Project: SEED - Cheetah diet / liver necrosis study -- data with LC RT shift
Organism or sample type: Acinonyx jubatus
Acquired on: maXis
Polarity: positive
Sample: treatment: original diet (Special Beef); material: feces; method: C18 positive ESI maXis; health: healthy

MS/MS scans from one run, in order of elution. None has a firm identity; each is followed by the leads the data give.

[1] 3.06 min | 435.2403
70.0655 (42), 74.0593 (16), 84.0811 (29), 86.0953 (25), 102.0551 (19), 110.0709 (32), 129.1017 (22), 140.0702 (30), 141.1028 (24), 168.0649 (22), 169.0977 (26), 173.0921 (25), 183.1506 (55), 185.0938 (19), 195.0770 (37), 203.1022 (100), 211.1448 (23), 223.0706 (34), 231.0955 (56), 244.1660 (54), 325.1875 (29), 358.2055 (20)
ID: Likely magnesium adduct ion: MgC15H38N3O8Na+. (p = 0.59)

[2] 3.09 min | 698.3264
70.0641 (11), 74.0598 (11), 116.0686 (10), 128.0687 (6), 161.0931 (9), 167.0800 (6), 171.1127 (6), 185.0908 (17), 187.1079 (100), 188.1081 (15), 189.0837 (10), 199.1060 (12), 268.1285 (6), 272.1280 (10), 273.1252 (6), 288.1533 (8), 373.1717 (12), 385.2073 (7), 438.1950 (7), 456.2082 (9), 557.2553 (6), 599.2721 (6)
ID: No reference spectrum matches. No formula scored well. By mass alone: 171.1127 C8H15N2O2+, 74.0598 C3H8NO+.

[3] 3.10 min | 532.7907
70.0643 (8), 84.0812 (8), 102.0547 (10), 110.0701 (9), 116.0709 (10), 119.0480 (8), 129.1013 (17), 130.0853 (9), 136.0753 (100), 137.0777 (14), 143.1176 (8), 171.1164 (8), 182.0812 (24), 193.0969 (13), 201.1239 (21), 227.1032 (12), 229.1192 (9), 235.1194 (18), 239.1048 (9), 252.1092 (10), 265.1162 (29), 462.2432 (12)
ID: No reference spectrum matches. No formula scored well. By mass alone: 171.1164 C13H15+, 143.1176 C7H15N2O+, 136.0753 C8H10NO+, 116.0709 C5H10NO2+, 102.0547 C4H8NO2+, 84.0812 C5H10N+. Possible markers: 136.0753 (tyrosine immonium).

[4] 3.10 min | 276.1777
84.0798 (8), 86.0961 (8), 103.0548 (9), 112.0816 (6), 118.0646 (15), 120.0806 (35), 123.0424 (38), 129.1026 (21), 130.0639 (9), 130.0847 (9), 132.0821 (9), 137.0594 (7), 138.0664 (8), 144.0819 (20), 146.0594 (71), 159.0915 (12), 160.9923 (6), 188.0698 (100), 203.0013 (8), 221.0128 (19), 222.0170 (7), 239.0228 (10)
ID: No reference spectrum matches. No formula scored well. By mass alone: 138.0664 C6H8N3O+, 120.0806 C8H10N+, 118.0646 C8H8N+, 86.0961 C5H12N+. Possible markers: 120.0806 (phenylalanine immonium).

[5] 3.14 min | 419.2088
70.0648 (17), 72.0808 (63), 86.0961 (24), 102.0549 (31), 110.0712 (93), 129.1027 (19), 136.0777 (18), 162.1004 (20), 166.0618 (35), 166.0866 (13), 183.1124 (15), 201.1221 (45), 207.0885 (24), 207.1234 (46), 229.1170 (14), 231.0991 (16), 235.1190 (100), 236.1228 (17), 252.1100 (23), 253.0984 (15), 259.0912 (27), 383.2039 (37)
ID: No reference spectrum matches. No formula scored well. By mass alone: 166.0866 C9H12NO2+, 110.0712 C5H8N3+, 102.0549 C4H8NO2+, 86.0961 C5H12N+, 72.0808 C4H10N+, 70.0648 C4H8N+. Possible markers: 110.0712 (histidine immonium), 86.0961 (leucine or isoleucine immonium), 70.0648 (proline immonium).

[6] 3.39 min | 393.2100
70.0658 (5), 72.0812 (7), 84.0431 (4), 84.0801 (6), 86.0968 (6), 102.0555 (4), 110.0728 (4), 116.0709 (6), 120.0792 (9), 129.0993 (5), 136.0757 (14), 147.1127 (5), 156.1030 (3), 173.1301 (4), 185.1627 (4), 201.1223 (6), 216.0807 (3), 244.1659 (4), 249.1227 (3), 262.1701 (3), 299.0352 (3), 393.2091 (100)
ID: Tentative composition C17H30N4NaO5+. This ion alone may not settle the call. (p = 0.67).
Peaks: m/z 393.2091 C17H30N4NaO5+ precursor | m/z 249.1227 C13H17N2O3+ (loss of C4H13N2NaO2) | m/z 216.0807 C16H10N+ (loss of CH20N3NaO5) | m/z 201.1223 C9H17N2O3+ (loss of C8H13N2NaO2) | m/z 147.1127 C6H15N2O2+ | m/z 136.0757 C8H10NO+ | m/z 120.0792 C6H11NNa+ | m/z 116.0709 C5H10NO2+ | m/z 102.0555 C4H8NO2+ | m/z 86.0968 C5H12N+ | m/z 84.0801 C5H10N+ | m/z 72.0812 C4H10N+ | m/z 70.0658 C4H8N+

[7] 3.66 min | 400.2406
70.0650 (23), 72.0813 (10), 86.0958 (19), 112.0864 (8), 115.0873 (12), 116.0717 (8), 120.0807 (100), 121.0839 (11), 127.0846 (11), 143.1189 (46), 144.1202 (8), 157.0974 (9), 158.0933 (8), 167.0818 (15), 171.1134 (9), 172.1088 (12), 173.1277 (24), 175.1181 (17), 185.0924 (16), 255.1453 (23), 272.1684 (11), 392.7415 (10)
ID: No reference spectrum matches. No formula scored well. By mass alone: 167.0818 C8H11N2O2+, 157.0974 C7H13N2O2+, 120.0807 C8H10N+, 112.0864 C5H10N3+, 86.0958 C5H12N+, 70.0650 C4H8N+. Possible markers: 120.0807 (phenylalanine immonium), 86.0958 (leucine or isoleucine immonium), 70.0650 (proline immonium).

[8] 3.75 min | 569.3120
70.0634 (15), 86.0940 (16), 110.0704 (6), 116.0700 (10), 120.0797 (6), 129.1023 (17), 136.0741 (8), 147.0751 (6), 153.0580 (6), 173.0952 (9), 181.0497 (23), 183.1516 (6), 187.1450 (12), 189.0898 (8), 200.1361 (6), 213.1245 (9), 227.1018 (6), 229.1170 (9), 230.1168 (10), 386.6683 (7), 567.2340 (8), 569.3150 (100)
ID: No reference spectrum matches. No formula scored well. By mass alone: 129.1023 C6H13N2O+, 116.0700 C5H10NO2+.

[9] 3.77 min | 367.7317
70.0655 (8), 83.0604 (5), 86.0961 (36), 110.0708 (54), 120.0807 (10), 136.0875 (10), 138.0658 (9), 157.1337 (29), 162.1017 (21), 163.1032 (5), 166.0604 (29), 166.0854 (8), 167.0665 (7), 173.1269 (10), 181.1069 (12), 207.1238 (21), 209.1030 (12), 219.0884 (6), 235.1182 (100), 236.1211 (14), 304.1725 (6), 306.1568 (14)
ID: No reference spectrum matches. No formula scored well. By mass alone: 166.0604 C7H8N3O2+, 157.1337 C8H17N2O+, 138.0658 C6H8N3O+, 120.0807 C8H10N+, 110.0708 C5H8N3+, 86.0961 C5H12N+, 70.0655 C4H8N+. Possible markers: 110.0708 (histidine immonium), 86.0961 (leucine or isoleucine immonium).

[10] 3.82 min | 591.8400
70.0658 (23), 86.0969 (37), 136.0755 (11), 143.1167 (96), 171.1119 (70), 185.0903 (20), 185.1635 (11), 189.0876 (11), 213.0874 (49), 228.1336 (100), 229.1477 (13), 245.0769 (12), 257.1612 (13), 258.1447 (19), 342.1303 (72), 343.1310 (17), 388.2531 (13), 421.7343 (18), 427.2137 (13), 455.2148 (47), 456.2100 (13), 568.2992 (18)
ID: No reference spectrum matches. No formula scored well. By mass alone: 136.0755 C8H10NO+.

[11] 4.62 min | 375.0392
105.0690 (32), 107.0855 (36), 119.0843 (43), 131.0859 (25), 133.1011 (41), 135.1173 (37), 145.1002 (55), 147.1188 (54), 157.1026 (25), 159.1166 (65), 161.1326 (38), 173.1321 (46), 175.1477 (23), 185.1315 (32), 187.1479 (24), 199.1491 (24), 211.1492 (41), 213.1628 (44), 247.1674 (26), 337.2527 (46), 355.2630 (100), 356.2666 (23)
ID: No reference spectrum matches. No formula scored well. By mass alone: 173.1321 C13H17+, 161.1326 C12H17+, 159.1166 C12H15+, 133.1011 C10H13+, 131.0859 C10H11+, 107.0855 C8H11+.

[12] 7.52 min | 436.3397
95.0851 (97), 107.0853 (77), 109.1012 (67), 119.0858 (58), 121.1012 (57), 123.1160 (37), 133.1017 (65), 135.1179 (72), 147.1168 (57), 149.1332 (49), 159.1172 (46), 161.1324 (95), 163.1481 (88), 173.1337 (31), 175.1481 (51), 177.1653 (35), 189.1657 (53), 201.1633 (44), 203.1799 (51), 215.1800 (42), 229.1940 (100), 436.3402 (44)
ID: Ion C24H47NNaO4+, likely [M+Na]+ of C24H47NO4; structure open. Class: Carboxylic acids and derivatives. This ion alone may not settle the call. (p = 0.87).
Peaks: m/z 436.3402 C24H47NNaO4+ precursor | m/z 229.1940 C17H25+ | m/z 215.1800 C16H23+ | m/z 203.1799 C15H23+ | m/z 201.1633 C15H21+ | m/z 175.1481 C13H19+ | m/z 163.1481 C12H19+ | m/z 161.1324 C12H17+ | m/z 159.1172 C12H15+ | m/z 149.1332 C11H17+ | m/z 147.1168 C11H15+ | m/z 133.1017 C10H13+ | m/z 123.1160 C9H15+ | m/z 121.1012 C9H13+ | m/z 119.0858 C9H11+ | m/z 109.1012 C8H13+ | m/z 107.0853 C8H11+ | m/z 95.0851 C7H11+
